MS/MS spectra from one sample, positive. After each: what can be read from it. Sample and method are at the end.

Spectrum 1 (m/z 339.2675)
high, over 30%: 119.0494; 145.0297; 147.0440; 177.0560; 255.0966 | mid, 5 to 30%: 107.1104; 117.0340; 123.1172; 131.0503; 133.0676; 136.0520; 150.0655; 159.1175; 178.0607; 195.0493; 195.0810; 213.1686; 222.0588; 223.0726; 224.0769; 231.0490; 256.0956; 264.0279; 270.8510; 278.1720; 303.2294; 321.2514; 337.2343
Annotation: Best ion formula, uncertain: C24H35O+. A better scan would help confirm this. Some main peaks are unassigned, so the spectrum may be mixed. Eluted at 8.4 min.

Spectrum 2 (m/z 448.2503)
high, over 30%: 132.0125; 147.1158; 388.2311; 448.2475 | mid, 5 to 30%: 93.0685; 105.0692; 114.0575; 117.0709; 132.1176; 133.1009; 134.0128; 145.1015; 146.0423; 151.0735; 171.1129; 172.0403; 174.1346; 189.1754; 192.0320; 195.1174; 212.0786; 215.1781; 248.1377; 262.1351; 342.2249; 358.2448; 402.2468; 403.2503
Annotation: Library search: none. Formula: undetermined. Losses from the precursor: CH2O2 to 402.2468, C2H4O2 to 388.2311. Small ions: 145.1015 C11H13+, 117.0709 C9H9+. Eluted at 8.5 min.

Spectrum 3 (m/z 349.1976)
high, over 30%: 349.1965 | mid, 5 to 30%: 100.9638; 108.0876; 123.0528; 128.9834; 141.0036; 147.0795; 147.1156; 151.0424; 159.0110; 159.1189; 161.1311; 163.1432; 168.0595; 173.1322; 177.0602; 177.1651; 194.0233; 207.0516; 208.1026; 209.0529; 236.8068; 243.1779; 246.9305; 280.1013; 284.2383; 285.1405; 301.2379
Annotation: Ion formula C18H30NaO5+; adduct and structure open. This ion alone may not settle the call. Some main peaks are unassigned, so the spectrum may be mixed. Eluted at 8.5 min.

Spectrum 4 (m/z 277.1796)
high, over 30%: 137.0601 [C8H9O2+ loss of C9H16O] | mid, 5 to 30%: 94.0789; 99.9869; 107.0877; 109.0637 [C7H9O+ loss of C10H16O2]; 109.1026 [C8H13+ loss of C9H12O3]; 119.0841; 135.0820 [C9H11O+ loss of C8H14O2]; 138.0626; 142.0828; 149.0240 [C8H5O3+ loss of C9H20]; 149.0967 [C10H13O+ loss of C7H12O2]; 161.0680; 161.0943; 169.0890; 173.0854; 173.1298; 179.0380; 184.0920; 190.0865; 191.0179; 193.9707; 198.1068; 207.0097; 212.0583; 238.1087; 239.0328; 271.1084
Annotation: Ion C17H25O3+, likely [M+H]+ of C17H24O3; structure open. Eluted at 8.5 min.
Possible structures for C17H24O3 [M+H]+ (probability): shogaol, CCCCCC=CC(=O)CCc1ccc(O)c(OC)c1 0.10; something else 0.90

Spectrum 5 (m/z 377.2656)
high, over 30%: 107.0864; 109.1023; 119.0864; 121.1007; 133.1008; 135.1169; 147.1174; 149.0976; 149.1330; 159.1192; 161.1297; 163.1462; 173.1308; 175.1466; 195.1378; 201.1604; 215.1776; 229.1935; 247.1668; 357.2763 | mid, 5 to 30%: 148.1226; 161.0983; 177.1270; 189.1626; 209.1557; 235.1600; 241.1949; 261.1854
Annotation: Best ion formula, uncertain: C23H37O4+. A better scan would help confirm this. Eluted at 8.5 min.

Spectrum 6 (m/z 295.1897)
high, over 30%: 137.0600 [C8H9O2+ loss of C9H18O2] | mid, 5 to 30%: 107.0876; 109.0642 [C7H9O+ loss of C10H18O3]; 109.1025 [C8H13+ loss of C9H14O4]; 111.0434 [C6H7O2+ loss of C11H20O2]; 119.0871; 125.0589 [C7H9O2+ loss of C10H18O2]; 135.0796 [C9H11O+ loss of C8H16O3]; 135.1176 [C10H15+ loss of C7H12O4]; 138.0649; 147.1155; 149.0983; 151.0763 [C9H11O2+ loss of C8H16O2]; 152.0791; 157.0977; 162.1005; 163.1089; 249.1795 | low, up to 5%: 105.0690 [C8H9+ loss of C9H18O4]; 115.9606; 149.1342; 161.0944; 165.0888; 179.1045; 203.1791 [C15H23+ loss of C2H4O4]; 214.1680; 229.9654; 231.1759 [C16H23O+ loss of CH2O2 + H2O]
Annotation: Ion C17H27O4+, likely [M+H]+ of C17H26O4; structure open. Eluted at 8.5 min.

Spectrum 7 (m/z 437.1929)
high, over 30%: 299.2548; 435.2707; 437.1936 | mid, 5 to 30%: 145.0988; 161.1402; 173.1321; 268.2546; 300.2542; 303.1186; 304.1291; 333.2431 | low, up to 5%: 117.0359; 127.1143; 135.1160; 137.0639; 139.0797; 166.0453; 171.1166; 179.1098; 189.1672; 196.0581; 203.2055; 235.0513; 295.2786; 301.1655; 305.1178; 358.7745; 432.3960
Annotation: Best ion formula, uncertain: C24H30NaO6+. A better scan would help confirm this. Eluted at 8.6 min.

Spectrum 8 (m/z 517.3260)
high, over 30%: 139.0511 [C6H7N2O2+]; 517.3265 [precursor] | mid, 5 to 30%: 121.0400 [C6H5N2O+]; 140.0539; 157.1055; 167.1149; 169.0141 [C7H5O5+]; 184.0729; 201.0631; 205.1195 [C8H17N2O4+]; 208.0938; 233.0300; 241.0867 [C15H13O3+]; 271.2006 [C14H27N2O3+]; 289.6895; 293.0553; 297.1735; 325.1650 [C17H25O6+ loss of C12H20N2]; 351.6598; 404.2631; 415.2842; 450.2334; 466.2447; 497.2698; 499.3152 [C29H43N2O5+ loss of H2O]; 499.3328; 515.3282; 515.3715
Annotation: Best ion formula, uncertain: C29H45N2O6+. Eluted at 8.7 min.

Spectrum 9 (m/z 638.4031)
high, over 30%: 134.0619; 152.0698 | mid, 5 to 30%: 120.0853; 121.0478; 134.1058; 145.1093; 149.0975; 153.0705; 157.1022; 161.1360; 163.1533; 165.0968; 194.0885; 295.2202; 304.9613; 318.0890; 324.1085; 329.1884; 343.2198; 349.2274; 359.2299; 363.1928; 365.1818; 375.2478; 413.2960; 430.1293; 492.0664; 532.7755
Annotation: Best ion formula, uncertain: C38H56NO7+. Eluted at 8.8 min.

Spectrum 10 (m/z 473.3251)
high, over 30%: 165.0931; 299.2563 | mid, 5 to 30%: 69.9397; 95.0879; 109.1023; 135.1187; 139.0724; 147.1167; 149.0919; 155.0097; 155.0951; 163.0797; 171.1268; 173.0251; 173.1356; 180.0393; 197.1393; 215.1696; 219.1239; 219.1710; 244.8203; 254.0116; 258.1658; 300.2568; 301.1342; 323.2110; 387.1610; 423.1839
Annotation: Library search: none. Formula: undetermined. Small ions: 149.0919 C5H13N2O3+, 109.1023 C8H13+. Eluted at 9.0 min.

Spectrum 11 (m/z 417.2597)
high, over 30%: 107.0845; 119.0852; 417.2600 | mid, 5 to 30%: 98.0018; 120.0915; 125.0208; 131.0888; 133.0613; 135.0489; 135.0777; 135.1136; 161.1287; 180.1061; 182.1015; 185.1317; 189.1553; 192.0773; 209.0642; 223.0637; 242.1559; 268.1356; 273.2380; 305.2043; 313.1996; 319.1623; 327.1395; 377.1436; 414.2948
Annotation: Best ion formula, uncertain: C23H38NaO5+. Eluted at 9.1 min.

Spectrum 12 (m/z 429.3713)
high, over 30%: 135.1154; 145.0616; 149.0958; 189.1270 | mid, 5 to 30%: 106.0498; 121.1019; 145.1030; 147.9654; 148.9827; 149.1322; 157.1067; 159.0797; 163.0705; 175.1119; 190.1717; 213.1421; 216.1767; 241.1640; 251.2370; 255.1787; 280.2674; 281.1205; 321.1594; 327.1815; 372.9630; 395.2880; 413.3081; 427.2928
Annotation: Best ion formula, uncertain: C29H49O2+. Some main peaks are unassigned, so the spectrum may be mixed. Eluted at 9.3 min.

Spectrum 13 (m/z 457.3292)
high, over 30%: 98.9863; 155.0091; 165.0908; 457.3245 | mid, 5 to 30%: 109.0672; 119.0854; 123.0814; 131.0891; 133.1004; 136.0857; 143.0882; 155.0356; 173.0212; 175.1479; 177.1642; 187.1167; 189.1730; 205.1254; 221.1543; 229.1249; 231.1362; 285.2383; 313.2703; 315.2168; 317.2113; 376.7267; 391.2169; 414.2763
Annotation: Best ion formula, uncertain: C29H45O4+. A better scan would help confirm this. Some main peaks are unassigned, so the spectrum may be mixed. Eluted at 9.3 min.

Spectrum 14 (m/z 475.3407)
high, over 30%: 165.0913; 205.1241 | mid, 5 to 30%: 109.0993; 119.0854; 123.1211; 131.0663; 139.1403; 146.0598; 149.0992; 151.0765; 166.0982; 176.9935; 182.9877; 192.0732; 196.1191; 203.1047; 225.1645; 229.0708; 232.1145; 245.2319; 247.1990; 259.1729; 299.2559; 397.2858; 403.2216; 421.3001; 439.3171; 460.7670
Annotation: Best ion formula, uncertain: C29H47O5+. Some main peaks are unassigned, so the spectrum may be mixed. Eluted at 9.3 min.

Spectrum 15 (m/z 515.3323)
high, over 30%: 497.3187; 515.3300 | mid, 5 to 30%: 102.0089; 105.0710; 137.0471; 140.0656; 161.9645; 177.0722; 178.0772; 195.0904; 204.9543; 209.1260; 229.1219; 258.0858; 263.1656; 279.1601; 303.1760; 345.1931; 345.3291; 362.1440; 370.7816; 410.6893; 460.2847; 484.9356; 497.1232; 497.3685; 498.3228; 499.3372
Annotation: Best ion formula, uncertain: C26H47N2O8+. Eluted at 9.4 min.

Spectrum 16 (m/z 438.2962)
high, over 30%: 266.2836 [C18H36N+ loss of C3H9O6P] | mid, 5 to 30%: 98.9887; 99.0395; 109.1018 [C8H13+]; 113.0893; 114.0913 [C6H12NO+]; 125.0674; 135.1228; 137.0911; 155.0110 [C3H8O5P+]; 157.9698; 158.0786; 159.1146; 194.0784; 194.1061; 203.1910; 215.1782 [C16H23+]; 228.9474; 265.1657; 267.2851; 284.2951 [C18H38NO+ loss of C3H7O5P]; 285.2969; 335.1880; 339.2196; 354.8503; 364.2493; 403.2350; 420.2946
Annotation: Best ion formula, uncertain: C21H45NO6P+. Eluted at 9.4 min.

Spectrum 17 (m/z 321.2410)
high, over 30%: 151.1112 [C10H15O+ loss of C10H18O2] | mid, 5 to 30%: 109.0664; 119.0902; 122.0731; 123.0784; 152.1150; 153.1209; 164.1189; 165.1284 [C11H17O+ loss of C9H16O2]; 177.1287 [C12H17O+ loss of C8H16O2]; 321.2442 [precursor] | low, up to 5%: 103.0576; 109.0975; 153.0891; 155.0184; 171.1164; 176.1227; 179.1437; 199.1483; 207.0229; 215.1754; 227.2124; 243.2008; 255.2041; 265.1739; 266.1812; 304.2386; 310.1134
Annotation: Ion C20H33O3+, likely [M+H]+ of C20H32O3; structure open. Eluted at 9.4 min.

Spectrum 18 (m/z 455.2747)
high, over 30%: 155.0103 | mid, 5 to 30%: 88.0086; 98.9852; 121.1016 [C9H13+]; 133.0965; 133.1293; 144.0862; 149.1345; 161.1350; 165.1652 [C12H21+]; 166.0554; 166.1024; 173.0208 [C8H6NaO3+]; 173.1329 [C13H17+]; 175.1507; 183.1168 [C14H15+]; 195.1350 [C10H20NaO2+]; 201.1618; 245.1900; 261.9611; 267.0950; 285.2395; 303.1970 [C19H27O3+ loss of C7H13NaO2]; 313.1978; 377.1281; 393.3199; 409.0517; 437.3323
Annotation: Best ion formula, uncertain: C26H40NaO5+. Eluted at 9.5 min.

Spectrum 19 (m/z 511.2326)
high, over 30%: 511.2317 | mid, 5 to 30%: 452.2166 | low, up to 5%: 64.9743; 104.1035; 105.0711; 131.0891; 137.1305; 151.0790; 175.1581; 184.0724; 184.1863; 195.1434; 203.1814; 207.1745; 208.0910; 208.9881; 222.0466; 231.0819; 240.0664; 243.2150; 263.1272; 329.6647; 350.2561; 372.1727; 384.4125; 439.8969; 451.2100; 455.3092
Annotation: Best ion formula, uncertain: C27H36NaO8+. A better scan would help confirm this. Eluted at 9.5 min.

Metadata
Organism: Homo sapiens
Acquired on: maXis
Study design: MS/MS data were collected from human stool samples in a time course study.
Method: maXis instrument, MS/MS
Material: stool
Title: Human Stool Study from Human Stool
Repository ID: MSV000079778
